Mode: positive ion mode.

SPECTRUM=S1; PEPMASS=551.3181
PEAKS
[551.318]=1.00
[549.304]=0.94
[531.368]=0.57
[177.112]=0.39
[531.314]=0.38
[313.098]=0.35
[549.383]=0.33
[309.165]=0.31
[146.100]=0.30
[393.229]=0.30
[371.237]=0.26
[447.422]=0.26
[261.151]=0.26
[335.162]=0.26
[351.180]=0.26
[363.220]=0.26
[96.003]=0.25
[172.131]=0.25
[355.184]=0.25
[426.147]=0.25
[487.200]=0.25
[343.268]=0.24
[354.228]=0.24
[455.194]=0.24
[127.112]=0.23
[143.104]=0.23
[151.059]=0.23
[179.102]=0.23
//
Precursor loses HF to 531.314. RT = 4.2 min

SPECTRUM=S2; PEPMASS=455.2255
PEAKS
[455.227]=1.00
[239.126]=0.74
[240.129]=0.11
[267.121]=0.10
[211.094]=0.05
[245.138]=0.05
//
Ion formula probably C21H36NaO9+. RT = 4.3 min

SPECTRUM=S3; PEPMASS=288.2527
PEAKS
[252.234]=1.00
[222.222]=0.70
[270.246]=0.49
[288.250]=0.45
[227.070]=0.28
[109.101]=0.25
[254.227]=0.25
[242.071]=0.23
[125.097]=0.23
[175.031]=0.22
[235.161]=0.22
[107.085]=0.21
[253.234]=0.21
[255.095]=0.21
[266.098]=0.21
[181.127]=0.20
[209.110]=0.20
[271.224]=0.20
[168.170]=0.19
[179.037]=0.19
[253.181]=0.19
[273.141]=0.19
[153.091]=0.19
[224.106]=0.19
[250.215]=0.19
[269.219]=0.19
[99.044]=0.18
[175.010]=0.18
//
Ion formula probably C16H34NO3+. RT = 4.3 min

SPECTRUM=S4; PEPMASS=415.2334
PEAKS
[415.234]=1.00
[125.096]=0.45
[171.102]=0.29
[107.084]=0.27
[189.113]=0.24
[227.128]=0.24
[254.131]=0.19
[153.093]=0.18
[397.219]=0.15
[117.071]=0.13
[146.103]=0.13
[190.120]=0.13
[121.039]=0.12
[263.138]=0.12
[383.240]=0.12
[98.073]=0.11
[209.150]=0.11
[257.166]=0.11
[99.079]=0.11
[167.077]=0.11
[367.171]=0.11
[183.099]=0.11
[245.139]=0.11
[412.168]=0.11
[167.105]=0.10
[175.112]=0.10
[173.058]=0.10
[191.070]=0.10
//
Ion formula probably C21H35O8+. Possibly formed in the source. RT = 4.3 min

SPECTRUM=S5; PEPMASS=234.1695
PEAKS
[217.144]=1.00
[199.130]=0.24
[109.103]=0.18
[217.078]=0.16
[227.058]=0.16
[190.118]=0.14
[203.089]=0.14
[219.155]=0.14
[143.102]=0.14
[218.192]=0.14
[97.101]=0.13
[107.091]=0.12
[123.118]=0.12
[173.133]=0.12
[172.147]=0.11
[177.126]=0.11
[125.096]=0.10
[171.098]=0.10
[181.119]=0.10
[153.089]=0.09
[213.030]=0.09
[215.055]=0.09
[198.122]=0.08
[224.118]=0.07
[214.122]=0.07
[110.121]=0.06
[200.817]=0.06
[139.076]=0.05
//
Ion formula probably C11H24NO4+. RT = 4.3 min

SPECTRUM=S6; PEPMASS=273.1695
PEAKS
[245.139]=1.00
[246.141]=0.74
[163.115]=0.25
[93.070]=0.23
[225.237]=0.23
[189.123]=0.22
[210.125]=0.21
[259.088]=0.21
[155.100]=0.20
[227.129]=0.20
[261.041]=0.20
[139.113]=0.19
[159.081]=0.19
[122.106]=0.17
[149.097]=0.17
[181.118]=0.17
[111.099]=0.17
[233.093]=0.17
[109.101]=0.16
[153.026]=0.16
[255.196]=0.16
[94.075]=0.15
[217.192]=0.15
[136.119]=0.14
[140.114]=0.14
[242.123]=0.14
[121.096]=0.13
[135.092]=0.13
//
Precursor loses C2H4 to 245.139, C2H6O to 227.129. Small ions: 139.113 C9H15O+, 121.096 C4H13N2O2+. RT = 4.3 min

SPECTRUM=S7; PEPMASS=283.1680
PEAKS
[107.049]=1.00 C7H7O+ loss of C12H16O
[283.168]=0.29 precursor
[189.127]=0.21 C13H17O+ loss of C6H6O
[190.132]=0.12
[108.053]=0.10
[245.064]=0.06
[133.064]=0.06 C9H9O+ loss of C10H14O
[147.084]=0.06
[207.138]=0.05 C13H19O2+ loss of C6H4
[267.174]=0.05
[111.082]=0.04 C7H11O+ loss of C12H12O
[199.090]=0.04
[264.126]=0.04
[109.065]=0.04 C7H9O+ loss of C12H14O
[113.064]=0.04
[265.169]=0.04
//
Ion formula probably C19H23O2+. This scan alone may not settle the call. Confidence 0.89. RT = 4.3 min

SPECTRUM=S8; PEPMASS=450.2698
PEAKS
[415.232]=1.00 C21H35O8+ loss of H2O + NH3
[227.130]=0.77 C12H19O4+
[245.139]=0.67 C12H21O5+
[397.223]=0.32 C21H33O7+ loss of 2 H2O + NH3
[228.127]=0.28
[189.114]=0.25
[125.097]=0.20 C8H13O+
[246.140]=0.20
[121.040]=0.17
[416.239]=0.16
[241.148]=0.16
[171.101]=0.15 C9H15O3+
[434.258]=0.15
[172.108]=0.14
[291.155]=0.14
[448.243]=0.13
[417.251]=0.13
[227.061]=0.12
[171.137]=0.12 C10H19O2+
[97.022]=0.11
[173.091]=0.11
[196.101]=0.11
[181.089]=0.10
[413.223]=0.10
[438.729]=0.10
[109.103]=0.09 C8H13+
[244.123]=0.09
[83.048]=0.09 C5H7O+
//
The ion is C21H40NO9+. This scan alone may not settle the call. Confidence 0.96. RT = 4.3 min

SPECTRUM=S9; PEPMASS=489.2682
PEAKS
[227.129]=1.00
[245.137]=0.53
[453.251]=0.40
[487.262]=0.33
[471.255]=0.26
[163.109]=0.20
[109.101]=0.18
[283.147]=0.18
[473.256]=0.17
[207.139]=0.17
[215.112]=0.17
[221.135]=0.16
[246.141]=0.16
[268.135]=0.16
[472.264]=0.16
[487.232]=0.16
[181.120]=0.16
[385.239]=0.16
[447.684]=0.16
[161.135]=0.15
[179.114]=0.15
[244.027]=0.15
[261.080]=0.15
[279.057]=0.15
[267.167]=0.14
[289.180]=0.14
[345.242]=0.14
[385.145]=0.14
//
Possibly a dimer of the ion at 245.137. Precursor loses H2O to 471.255, 2 H2O to 453.251. RT = 4.4 min

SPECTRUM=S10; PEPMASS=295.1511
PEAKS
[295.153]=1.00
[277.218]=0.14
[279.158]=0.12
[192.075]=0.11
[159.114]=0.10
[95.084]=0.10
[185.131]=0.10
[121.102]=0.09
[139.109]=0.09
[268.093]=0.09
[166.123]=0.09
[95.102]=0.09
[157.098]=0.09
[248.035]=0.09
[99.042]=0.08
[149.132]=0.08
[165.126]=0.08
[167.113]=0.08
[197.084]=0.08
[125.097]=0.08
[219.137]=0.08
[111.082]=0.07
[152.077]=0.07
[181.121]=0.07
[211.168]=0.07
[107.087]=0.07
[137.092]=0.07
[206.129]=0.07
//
Ion formula probably C16H23O5+. This spectrum alone may not be enough to confirm it. RT = 4.4 min

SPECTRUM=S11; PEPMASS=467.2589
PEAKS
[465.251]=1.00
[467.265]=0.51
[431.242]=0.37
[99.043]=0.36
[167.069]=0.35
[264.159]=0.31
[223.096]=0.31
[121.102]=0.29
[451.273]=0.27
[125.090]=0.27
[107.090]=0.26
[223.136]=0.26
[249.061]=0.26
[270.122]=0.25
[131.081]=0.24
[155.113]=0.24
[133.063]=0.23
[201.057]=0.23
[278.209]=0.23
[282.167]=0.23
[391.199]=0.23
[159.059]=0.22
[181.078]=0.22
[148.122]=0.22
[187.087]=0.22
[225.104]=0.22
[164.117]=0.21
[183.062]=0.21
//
Precursor loses 2 H2O to 431.242. Small ions: 121.102 C9H13+. RT = 4.5 min

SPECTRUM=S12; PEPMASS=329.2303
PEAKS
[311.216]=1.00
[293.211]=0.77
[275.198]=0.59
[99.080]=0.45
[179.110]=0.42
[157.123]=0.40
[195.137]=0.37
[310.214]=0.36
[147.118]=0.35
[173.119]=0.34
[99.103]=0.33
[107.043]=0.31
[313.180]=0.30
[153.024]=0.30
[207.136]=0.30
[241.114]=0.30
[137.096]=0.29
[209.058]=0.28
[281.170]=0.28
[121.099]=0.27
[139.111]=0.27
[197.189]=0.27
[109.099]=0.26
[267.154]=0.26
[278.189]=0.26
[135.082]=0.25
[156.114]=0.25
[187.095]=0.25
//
Ion formula probably C18H33O5+. This scan alone may not settle the call. RT = 4.5 min

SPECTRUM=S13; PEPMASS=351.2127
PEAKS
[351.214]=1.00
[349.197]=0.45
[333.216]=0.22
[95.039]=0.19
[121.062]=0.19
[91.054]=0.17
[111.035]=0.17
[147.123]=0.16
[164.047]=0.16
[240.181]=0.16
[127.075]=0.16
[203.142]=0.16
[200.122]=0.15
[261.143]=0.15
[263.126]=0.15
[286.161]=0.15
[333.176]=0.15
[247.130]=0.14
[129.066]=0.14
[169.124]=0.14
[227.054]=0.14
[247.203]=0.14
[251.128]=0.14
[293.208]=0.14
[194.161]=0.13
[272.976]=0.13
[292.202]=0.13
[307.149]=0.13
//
Ion formula probably C20H31O5+. This scan alone may not settle the call. Some main peaks are unassigned, so the spectrum may be mixed. RT = 4.5 min

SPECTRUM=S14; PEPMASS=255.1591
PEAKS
[255.158]=1.00 precursor
[195.138]=0.87 C12H19O2+ loss of C2H4O2
[167.141]=0.21
[135.080]=0.11 C9H11O+ loss of C5H12O3
[196.138]=0.11
[149.132]=0.10 C11H17+ loss of C3H6O4
[237.146]=0.10 C14H21O3+ loss of H2O
[193.159]=0.09 C13H21O+ loss of CH2O3
[209.127]=0.08
[110.101]=0.07
[237.104]=0.07
[210.162]=0.07
[185.112]=0.07
[199.092]=0.07
[111.082]=0.06 C7H11O+ loss of C7H12O3
[125.094]=0.06 C8H13O+ loss of C6H10O3
[243.094]=0.06
[109.070]=0.06
[113.057]=0.06
[119.084]=0.06 C9H11+ loss of C5H12O4
[135.117]=0.06 C10H15+ loss of C4H8O4
[222.076]=0.06
[151.150]=0.06 C11H19+ loss of C3H4O4
[195.178]=0.06
[156.059]=0.06
[219.207]=0.06
[139.076]=0.06 C8H11O2+ loss of C6H12O2
[151.113]=0.06 C10H15O+ loss of C4H8O3
//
Ion formula probably C14H23O4+. Confidence 0.78. RT = 4.5 min

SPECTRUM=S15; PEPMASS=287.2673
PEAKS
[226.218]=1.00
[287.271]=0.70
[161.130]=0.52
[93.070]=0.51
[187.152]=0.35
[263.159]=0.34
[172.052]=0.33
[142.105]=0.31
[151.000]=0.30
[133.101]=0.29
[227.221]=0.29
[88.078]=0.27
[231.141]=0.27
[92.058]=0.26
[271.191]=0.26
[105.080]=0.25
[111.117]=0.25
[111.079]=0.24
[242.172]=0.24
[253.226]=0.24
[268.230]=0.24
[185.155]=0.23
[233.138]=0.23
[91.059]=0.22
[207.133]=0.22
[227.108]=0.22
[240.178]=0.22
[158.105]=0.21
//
Ion formula probably C16H35N2O2+. This scan alone may not settle the call. RT = 4.5 min

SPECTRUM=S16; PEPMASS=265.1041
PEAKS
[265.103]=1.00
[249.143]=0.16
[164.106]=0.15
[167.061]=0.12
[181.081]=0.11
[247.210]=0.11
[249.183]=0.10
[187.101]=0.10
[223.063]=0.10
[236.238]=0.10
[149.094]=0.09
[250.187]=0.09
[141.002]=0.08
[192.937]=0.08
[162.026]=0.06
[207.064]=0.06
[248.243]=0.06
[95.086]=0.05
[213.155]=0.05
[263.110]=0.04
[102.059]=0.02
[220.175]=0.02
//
Ion formula probably C12H18NaO5+. Another ion of the same compound would help confirm this. RT = 4.5 min

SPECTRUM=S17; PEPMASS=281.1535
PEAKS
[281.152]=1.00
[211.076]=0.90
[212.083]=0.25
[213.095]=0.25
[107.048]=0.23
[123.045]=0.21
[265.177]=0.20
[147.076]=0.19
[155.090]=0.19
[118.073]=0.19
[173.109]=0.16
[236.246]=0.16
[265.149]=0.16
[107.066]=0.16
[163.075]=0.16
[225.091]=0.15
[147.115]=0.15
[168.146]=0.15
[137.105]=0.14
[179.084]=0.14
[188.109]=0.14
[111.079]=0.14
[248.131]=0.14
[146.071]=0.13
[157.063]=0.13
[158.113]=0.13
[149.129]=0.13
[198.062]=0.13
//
Ion formula probably C19H21O2+. Some main peaks are unassigned, so the spectrum may be mixed. RT = 4.6 min

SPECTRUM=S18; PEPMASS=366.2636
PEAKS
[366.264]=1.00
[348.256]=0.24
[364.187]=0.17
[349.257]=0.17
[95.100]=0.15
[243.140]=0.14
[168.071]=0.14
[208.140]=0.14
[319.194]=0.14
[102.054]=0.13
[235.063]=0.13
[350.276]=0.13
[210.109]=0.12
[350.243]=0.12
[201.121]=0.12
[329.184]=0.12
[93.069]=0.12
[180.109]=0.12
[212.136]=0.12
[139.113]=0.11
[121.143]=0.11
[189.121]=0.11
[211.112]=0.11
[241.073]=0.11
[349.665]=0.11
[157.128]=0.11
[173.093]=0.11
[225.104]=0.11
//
Ion formula probably C21H36NO4+. Some main peaks are unassigned, so the spectrum may be mixed. RT = 4.6 min

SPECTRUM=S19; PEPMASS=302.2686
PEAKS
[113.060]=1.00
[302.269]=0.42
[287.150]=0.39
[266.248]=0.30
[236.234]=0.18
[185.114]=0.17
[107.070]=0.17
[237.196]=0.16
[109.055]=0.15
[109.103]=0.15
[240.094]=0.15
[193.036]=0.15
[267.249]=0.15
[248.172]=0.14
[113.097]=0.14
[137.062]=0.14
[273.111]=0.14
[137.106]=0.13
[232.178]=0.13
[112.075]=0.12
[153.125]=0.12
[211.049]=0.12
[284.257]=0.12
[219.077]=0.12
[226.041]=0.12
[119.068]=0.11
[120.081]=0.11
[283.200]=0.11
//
Ion formula probably C17H36NO3+. RT = 4.6 min

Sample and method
Source: Homo sapiens
Mass spectrometer: maXis
Sample metadata: clinical group: healthy; time: Week 8; material: skin swab, lower back; method: reverse phase C18, positive ESI, Maxis Impact II
Project: Lululemon clothes study
